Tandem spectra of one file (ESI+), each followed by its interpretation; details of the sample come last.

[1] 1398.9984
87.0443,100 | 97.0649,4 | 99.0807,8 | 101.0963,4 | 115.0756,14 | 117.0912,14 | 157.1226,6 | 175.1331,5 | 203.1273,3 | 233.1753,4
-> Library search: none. Formula: undetermined. Low-mass fragments fit 157.1226 C9H17O2+, 117.0912 C6H13O2+, 115.0756 C6H11O2+, 99.0807 C6H11O+, 87.0443 C4H7O2+. Elutes at 8.4 min.

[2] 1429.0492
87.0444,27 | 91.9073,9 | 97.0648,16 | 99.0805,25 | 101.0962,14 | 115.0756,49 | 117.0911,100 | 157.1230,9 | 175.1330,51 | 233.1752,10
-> Fragments: 175.1330 C9H19O3+, 117.0911 C6H13O2+, 115.0756 C6H11O2+, 87.0444 C4H7O2+. [M+NH4]+ of C72H146O25; best candidate, uncertain: CC(O)COC(C)COC(C)COC(C)COC(C)COC(C)COC(C)COC(C)COC(C)COC(C)COC(C)COC(C)COC(C)COC(C)COC(C)COC(C)COC(C)COC(C)COC(C)COC(C)COC(C)COC(C)COC(C)COC(C)CO. Elutes at 8.3 min.
Chance of each structure for C72H146O25 [M+NH4]+: 0.63 CC(O)COC(C)COC(C)COC(C)COC(C)COC(C)COC(C)COC(C)COC(C)COC(C)COC(C)COC(C)COC(C)COC(C)COC(C)COC(C)COC(C)COC(C)COC(C)COC(C)COC(C)COC(C)COC(C)COC(C)CO; 0.37 other

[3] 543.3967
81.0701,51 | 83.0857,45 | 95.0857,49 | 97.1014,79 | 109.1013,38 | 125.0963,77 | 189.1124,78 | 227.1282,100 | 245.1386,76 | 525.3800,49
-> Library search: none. Formula: undetermined. Low-mass fragments fit 125.0963 C8H13O+, 97.1014 C7H13+, 95.0857 C7H11+, 83.0857 C6H11+, 81.0701 C6H9+. Elutes at 7.0 min.

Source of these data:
Study organism: Homo sapiens
Acquired on: Q Exactive
Preparation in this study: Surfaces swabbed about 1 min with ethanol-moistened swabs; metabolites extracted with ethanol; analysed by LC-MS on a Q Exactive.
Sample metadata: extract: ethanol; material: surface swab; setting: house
Title: Homechem LCMS data
